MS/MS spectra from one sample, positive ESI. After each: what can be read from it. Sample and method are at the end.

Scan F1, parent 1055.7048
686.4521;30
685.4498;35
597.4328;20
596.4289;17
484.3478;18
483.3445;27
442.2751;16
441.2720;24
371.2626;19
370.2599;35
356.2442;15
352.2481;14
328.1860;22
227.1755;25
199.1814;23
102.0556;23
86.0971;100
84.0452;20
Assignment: Fragments with one fitting formula: 102.0556 C4H8NO2+, 86.0971 C5H12N+, 84.0452 C4H6NO+. It comes off at 1270 s.

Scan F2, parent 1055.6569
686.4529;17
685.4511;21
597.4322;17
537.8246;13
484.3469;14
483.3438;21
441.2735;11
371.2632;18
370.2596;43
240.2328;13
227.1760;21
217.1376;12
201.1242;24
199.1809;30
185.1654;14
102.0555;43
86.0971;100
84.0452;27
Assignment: Fragments with one fitting formula: 102.0555 C4H8NO2+, 86.0971 C5H12N+, 84.0452 C4H6NO+. It comes off at 1270 s.

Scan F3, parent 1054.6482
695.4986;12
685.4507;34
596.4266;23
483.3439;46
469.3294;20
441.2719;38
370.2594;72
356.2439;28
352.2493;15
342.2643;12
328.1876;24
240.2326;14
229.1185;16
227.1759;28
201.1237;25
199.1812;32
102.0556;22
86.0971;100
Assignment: Fragments with one fitting formula: 102.0556 C4H8NO2+, 86.0971 C5H12N+. It comes off at 1271 s.

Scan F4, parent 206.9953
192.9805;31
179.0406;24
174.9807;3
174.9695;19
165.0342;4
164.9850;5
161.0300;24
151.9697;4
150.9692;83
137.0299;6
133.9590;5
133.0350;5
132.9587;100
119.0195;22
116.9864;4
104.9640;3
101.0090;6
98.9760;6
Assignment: Likely inorganic or metal-containing ion. It comes off at 1271 s.

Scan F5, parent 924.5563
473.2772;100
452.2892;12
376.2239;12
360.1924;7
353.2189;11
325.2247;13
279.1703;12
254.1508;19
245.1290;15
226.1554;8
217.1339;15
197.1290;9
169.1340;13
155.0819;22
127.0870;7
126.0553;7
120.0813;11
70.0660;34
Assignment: Tentative composition C47H74N9O10+. It comes off at 1271 s.
Assigned peaks: 70.0660 C4H8N+; 120.0813 C8H10N+; 126.0553 C6H8NO2+; 127.0870 C6H11N2O+; 155.0819 C7H11N2O2+; 169.1340 C9H17N2O+; 197.1290 C10H17N2O2+; 217.1339 C13H17N2O+; 226.1554 C11H20N3O2+; 245.1290 C14H17N2O2+; 254.1508 C12H20N3O3+; 279.1703 C13H21N5O2+•; 325.2247 C16H29N4O3+; 360.1924 C19H26N3O4+; 376.2239 C20H30N3O4+

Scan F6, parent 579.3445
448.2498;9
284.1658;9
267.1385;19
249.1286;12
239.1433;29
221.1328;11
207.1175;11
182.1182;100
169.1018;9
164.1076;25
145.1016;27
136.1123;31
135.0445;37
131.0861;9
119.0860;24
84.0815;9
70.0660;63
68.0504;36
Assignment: Tentative composition C34H47N2O6+. It comes off at 1272 s.
Assigned peaks: 68.0504 C4H6N+; 70.0660 C4H8N+; 84.0815 C5H10N+; 119.0860 C9H11+; 131.0861 C10H11+; 135.0445 C8H7O2+; 136.1123 C9H14N+; 145.1016 C11H13+; 164.1076 C10H14NO+; 169.1018 C13H13+; 182.1182 C10H16NO2+; 207.1175 C16H15+; 221.1328 C17H17+; 239.1433 C17H19O+; 249.1286 C18H17O+; 267.1385 C18H19O2+; 284.1658 C18H22NO2+; 448.2498 C28H34NO4+

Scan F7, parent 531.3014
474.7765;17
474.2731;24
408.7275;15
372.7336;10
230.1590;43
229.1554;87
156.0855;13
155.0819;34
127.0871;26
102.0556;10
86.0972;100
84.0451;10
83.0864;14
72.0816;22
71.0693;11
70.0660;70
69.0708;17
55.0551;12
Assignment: Ion C27H40N5O6+, likely [M+H]+ of C27H39N5O6; structure open. The selected precursor is its M+1 isotope peak. It comes off at 1272 s.

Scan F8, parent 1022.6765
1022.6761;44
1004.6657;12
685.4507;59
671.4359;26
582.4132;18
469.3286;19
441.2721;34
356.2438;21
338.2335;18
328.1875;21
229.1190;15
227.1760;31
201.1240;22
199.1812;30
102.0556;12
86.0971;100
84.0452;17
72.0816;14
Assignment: Ion C52H92N7O13+, likely [M+H]+ of C52H91N7O13; structure open. Likely class: Peptidomimetics. It comes off at 1272 s.
Assigned peaks: 72.0816 C4H10N+; 84.0452 C4H6NO+; 86.0971 C5H12N+; 102.0556 C4H8NO2+; 199.1812 C11H23N2O+; 201.1240 C9H17N2O3+; 227.1760 C12H23N2O2+; 229.1190 C10H17N2O4+; 328.1875 C15H26N3O5+; 338.2335 C19H32NO4+; 356.2438 C19H34NO5+; 469.3286 C25H45N2O6+; 1004.6657 C52H90N7O12+ (loss of H2O); 1022.6761 precursor
Structure candidates for C52H91N7O13 [M+H]+, most likely first: Surfactin B, CC(C)CCCCCCCCC1CC(=O)NC(CCC(=O)O)C(=O)NC(CC(C)C)C(=O)NC(CC(C)C)C(=O)NC(C(C)C)C(=O)NC(CC(=O)O)C(=O)NC(CC(C)C)C(=O)NC(CC(C)C)C(=O)O1 (0.30); CCC(C)CCCCCCCC1CC(=O)NC(CCC(=O)O)C(=O)NC(CC(C)C)C(=O)NC(CC(C)C)C(=O)NC(C(C)C)C(=O)NC(CC(=O)O)C(=O)NC(CC(C)C)C(=O)NC(CC(C)C)C(=O)O1 (0.17); CCC(C)C1NC(=O)C(CC(C)C)NC(=O)C(CC(=O)O)NC(=O)C(C(C)C)NC(=O)C(CC(C)C)NC(=O)C(CC(C)C)NC(=O)C(CCC(=O)O)NC(=O)CC(CCCCCCCCC(C)C)OC1=O (0.16); Surfactin, CCCCCCCCCCCC1CC(=O)NC(CCC(=O)O)C(=O)NC(CC(C)C)C(=O)NC(CC(C)C)C(=O)NC(C(C)C)C(=O)NC(CC(=O)O)C(=O)NC(CC(C)C)C(=O)NC(CC(C)C)C(=O)O1 (0.09); something else (0.28)

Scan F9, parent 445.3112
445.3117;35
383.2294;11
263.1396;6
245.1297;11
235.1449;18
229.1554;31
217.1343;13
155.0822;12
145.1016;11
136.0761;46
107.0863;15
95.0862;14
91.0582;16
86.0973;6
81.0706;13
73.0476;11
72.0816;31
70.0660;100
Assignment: Fragments with one fitting formula: 155.0822 C7H11N2O2+, 145.1016 C11H13+, 136.0761 C8H10NO+, 107.0863 C8H11+, 95.0862 C7H11+, 81.0706 C6H9+. It comes off at 1277 s.

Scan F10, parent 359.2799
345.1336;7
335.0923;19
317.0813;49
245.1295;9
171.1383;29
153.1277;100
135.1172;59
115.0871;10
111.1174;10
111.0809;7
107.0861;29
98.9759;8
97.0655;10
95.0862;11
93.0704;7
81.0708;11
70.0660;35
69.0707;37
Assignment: Fragments with one fitting formula: 171.1383 C10H19O2+, 153.1277 C10H17O+, 135.1172 C10H15+, 115.0871 C5H11N2O+, 111.1174 C8H15+, 111.0809 C7H11O+, 107.0861 C8H11+, 97.0655 C6H9O+, 95.0862 C7H11+, 93.0704 C7H9+. It comes off at 1277 s.

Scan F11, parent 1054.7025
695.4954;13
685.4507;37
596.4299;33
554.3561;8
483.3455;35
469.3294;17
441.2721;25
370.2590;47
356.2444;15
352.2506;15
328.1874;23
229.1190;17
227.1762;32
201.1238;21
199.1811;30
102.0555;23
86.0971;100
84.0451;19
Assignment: Tentatively CCC(C)CCCCCCCCC(O)CC(=O)NC(CCC(=O)O)C(=O)NC(CC(C)C)C(=O)NC(CC(C)C)C(=O)NC(C(=O)NC(CC(=O)O)C(=O)NC(CC(C)C)C(=O)NC(CC(C)C)C(=O)O)C(C)C or a related isomer (C53H95N7O14, [M+H]+). Likely class: Carboxylic acids and derivatives. It comes off at 1285 s.
Assigned peaks: 84.0451 C4H6NO+; 86.0971 C5H12N+; 102.0555 C4H8NO2+; 199.1811 C11H23N2O+; 201.1238 C9H17N2O3+; 227.1762 C12H23N2O2+; 229.1190 C10H17N2O4+; 328.1874 C15H26N3O5+; 356.2444 C19H34NO5+; 370.2590 C18H34N4O4+•
Structure candidates for C53H95N7O14 [M+H]+, most likely first: CCC(C)CCCCCCCCC(O)CC(=O)NC(CCC(=O)O)C(=O)NC(CC(C)C)C(=O)NC(CC(C)C)C(=O)NC(C(=O)NC(CC(=O)O)C(=O)NC(CC(C)C)C(=O)NC(CC(C)C)C(=O)O)C(C)C (0.09); CC(C)CCCCCCCCCC(O)CC(=O)NC(CCC(=O)O)C(=O)NC(CC(C)C)C(=O)NC(CC(C)C)C(=O)NC(C(=O)NC(CC(=O)O)C(=O)NC(CC(C)C)C(=O)NC(CC(C)C)C(=O)O)C(C)C (0.09); Gageostatin B, CCC(C)CC(C)CCCCCC(O)CC(=O)NC(CCC(=O)O)C(=O)NC(CC(C)C)C(=O)NC(CC(C)C)C(=O)NC(C(=O)NC(CC(=O)O)C(=O)NC(CC(C)C)C(=O)NC(CC(C)C)C(=O)O)C(C)C (0.05); something else (0.77)

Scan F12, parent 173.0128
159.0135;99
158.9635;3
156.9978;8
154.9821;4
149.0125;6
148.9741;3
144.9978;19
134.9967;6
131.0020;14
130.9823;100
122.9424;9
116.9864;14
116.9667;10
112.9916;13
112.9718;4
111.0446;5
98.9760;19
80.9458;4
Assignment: Mass differences fit C2H2O to 131.0020, C2H4O2 to 112.9916. It comes off at 1295 s.

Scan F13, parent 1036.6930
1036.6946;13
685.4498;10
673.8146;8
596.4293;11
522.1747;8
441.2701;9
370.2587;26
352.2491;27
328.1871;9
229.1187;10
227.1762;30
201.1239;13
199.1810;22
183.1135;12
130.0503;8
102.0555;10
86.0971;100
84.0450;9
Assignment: Ion C53H94N7O13+, likely [M+H]+ of C53H93N7O13; structure open. It comes off at 1306 s.
Assigned peaks: 84.0450 C4H6NO+; 86.0971 C5H12N+; 102.0555 C4H8NO2+; 130.0503 C5H8NO3+; 183.1135 C9H15N2O2+; 199.1810 C11H23N2O+; 201.1239 C9H17N2O3+; 227.1762 C12H23N2O2+; 229.1187 C10H17N2O4+; 328.1871 C15H26N3O5+; 352.2491 C20H34NO4+; 370.2587 C18H34N4O4+•; 685.4498 C32H65N2O13+; 1036.6946 precursor
Structure candidates for C53H93N7O13 [M+H]+, most likely first: Surfactin C, CC(C)CCCCCCCCCC1CC(O)=NC(CCC(=O)O)C(O)=NC(CC(C)C)C(O)=NC(CC(C)C)C(O)=NC(C(C)C)C(O)=NC(CC(=O)O)C(O)=NC(CC(C)C)C(O)=NC(CC(C)C)C(=O)O1 (0.30); CC(C)CCCCCCCCCCC1OC(=O)C(CC(C)C)NC(=O)C(CC(C)C)NC(=O)C(CC(=O)O)NC(=O)C(C(C)C)NC(=O)C(CC(C)C)NC(=O)C(CC(C)C)NC(=O)C(CCC(=O)O)NC1=O (0.10); CCCCCCCCCCCCC1CC(=O)NC(CCC(=O)O)C(=O)NC(CC(C)C)C(=O)NC(CC(C)C)C(=O)NC(C(C)C)C(=O)NC(CC(=O)O)C(=O)NC(CC(C)C)C(=O)NC(CC(C)C)C(=O)O1 (0.08); CCC(C)CCCCCCCCC1CC(=O)NC(CCC(=O)O)C(=O)NC(CC(C)C)C(=O)NC(CC(C)C)C(=O)NC(C(C)C)C(=O)NC(CC(=O)O)C(=O)NC(CC(C)C)C(=O)NC(C(C)CC)C(=O)O1 (0.04); CCC(C)CCCCCCCCC1CC(O)=NC(CCC(=O)O)C(O)=NC(CC(C)C)C(O)=NC(CC(C)C)C(O)=NC(C(C)C)C(O)=NC(CC(=O)O)C(O)=NC(CC(C)C)C(O)=NC(CC(C)C)C(=O)O1 (0.04); something else (0.44)

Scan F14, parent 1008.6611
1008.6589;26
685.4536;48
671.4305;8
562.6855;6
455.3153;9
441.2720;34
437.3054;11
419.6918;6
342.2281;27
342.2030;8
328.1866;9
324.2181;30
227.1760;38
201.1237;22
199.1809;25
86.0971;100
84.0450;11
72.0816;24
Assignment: Ion C51H90N7O13+, likely [M+H]+ of C51H89N7O13; structure open. Likely class: Peptidomimetics. It comes off at 1307 s.
Assigned peaks: 72.0816 C4H10N+; 84.0450 C4H6NO+; 86.0971 C5H12N+; 199.1809 C11H23N2O+; 201.1237 C9H17N2O3+; 227.1760 C12H23N2O2+; 324.2181 C18H30NO4+; 342.2030 C16H28N3O5+; 342.2281 C18H32NO5+; 455.3153 C25H39N6O2+; 671.4305 C38H59N2O8+; 1008.6589 precursor
Structure candidates for C51H89N7O13 [M+H]+, most likely first: Surfactin A, CC(C)CCCCCCCC1CC(=O)NC(CCC(=O)O)C(=O)NC(CC(C)C)C(=O)NC(CC(C)C)C(=O)NC(C(C)C)C(=O)NC(CC(=O)O)C(=O)NC(CC(C)C)C(=O)NC(CC(C)C)C(=O)O1 (0.30); CCC(C)CCCCCCC1CC(=O)NC(CCC(=O)O)C(=O)NC(CC(C)C)C(=O)NC(CC(C)C)C(=O)NC(C(C)C)C(=O)NC(CC(=O)O)C(=O)NC(CC(C)C)C(=O)NC(C(C)CC)C(=O)O1 (0.16); CCC(C)CCCCCCC1CC(=O)NC(CCC(=O)O)C(=O)NC(CC(C)C)C(=O)NC(CC(C)C)C(=O)NC(C(C)C)C(=O)NC(CC(=O)O)C(=O)NC(CC(C)C)C(=O)NC(CC(C)C)C(=O)O1 (0.16); CCC(C)C1NC(=O)C(CC(C)C)NC(=O)C(CC(=O)O)NC(=O)C(C(C)C)NC(=O)C(CC(C)C)NC(=O)C(CC(C)C)NC(=O)C(CCC(=O)O)NC(=O)CC(CCCCCCCC(C)C)OC1=O (0.13); something else (0.25)

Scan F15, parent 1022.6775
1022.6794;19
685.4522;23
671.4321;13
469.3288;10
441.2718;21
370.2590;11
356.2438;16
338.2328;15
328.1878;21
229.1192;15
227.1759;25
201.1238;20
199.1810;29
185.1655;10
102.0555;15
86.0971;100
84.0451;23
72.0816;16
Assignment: Ion C52H92N7O13+, likely [M+H]+ of C52H91N7O13; structure open. It comes off at 1313 s.
Assigned peaks: 72.0816 C4H10N+; 84.0451 C4H6NO+; 86.0971 C5H12N+; 102.0555 C4H8NO2+; 185.1655 C10H21N2O+; 199.1810 C11H23N2O+; 201.1238 C9H17N2O3+; 227.1759 C12H23N2O2+; 229.1192 C10H17N2O4+; 328.1878 C15H26N3O5+; 356.2438 C19H34NO5+; 370.2590 C18H34N4O4+•; 469.3288 C25H45N2O6+; 1022.6794 precursor
Structure candidates for C52H91N7O13 [M+H]+, most likely first: Surfactin B, CC(C)CCCCCCCCC1CC(=O)NC(CCC(=O)O)C(=O)NC(CC(C)C)C(=O)NC(CC(C)C)C(=O)NC(C(C)C)C(=O)NC(CC(=O)O)C(=O)NC(CC(C)C)C(=O)NC(CC(C)C)C(=O)O1 (0.30); CCC(C)CCCCCCCC1CC(=O)NC(CCC(=O)O)C(=O)NC(CC(C)C)C(=O)NC(CC(C)C)C(=O)NC(C(C)C)C(=O)NC(CC(=O)O)C(=O)NC(CC(C)C)C(=O)NC(CC(C)C)C(=O)O1 (0.13); CCC(C)C1NC(=O)C(CC(C)C)NC(=O)C(CC(=O)O)NC(=O)C(C(C)C)NC(=O)C(CC(C)C)NC(=O)C(CC(C)C)NC(=O)C(CCC(=O)O)NC(=O)CC(CCCCCCCCC(C)C)OC1=O (0.12); Surfactin, CCCCCCCCCCCC1CC(=O)NC(CCC(=O)O)C(=O)NC(CC(C)C)C(=O)NC(CC(C)C)C(=O)NC(C(C)C)C(=O)NC(CC(=O)O)C(=O)NC(CC(C)C)C(=O)NC(CC(C)C)C(=O)O1 (0.10); something else (0.35)

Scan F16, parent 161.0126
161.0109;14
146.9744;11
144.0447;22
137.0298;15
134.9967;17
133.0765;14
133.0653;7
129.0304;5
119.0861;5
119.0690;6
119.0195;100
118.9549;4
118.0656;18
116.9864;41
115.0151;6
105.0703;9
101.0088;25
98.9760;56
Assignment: Probably not a sample metabolite as such: magnesium adduct ion, MgC4H9O3S+. It comes off at 1320 s.

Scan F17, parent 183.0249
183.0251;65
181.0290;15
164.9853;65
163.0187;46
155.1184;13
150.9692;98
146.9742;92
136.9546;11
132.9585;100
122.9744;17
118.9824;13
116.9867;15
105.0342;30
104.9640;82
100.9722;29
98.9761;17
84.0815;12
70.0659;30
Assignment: Mass differences fit HF to 163.0187. It comes off at 1365 s.

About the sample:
Source: Bacillus amyloliquefaciens
MS platform: Q Exactive
Preparation in this study: Strains cultured, extracted and analyzed by LC-MS/MS on a Q Exactive.
Sample: strain: GZYCT-4
Title: Tiny Earth JGI strains Batch 1
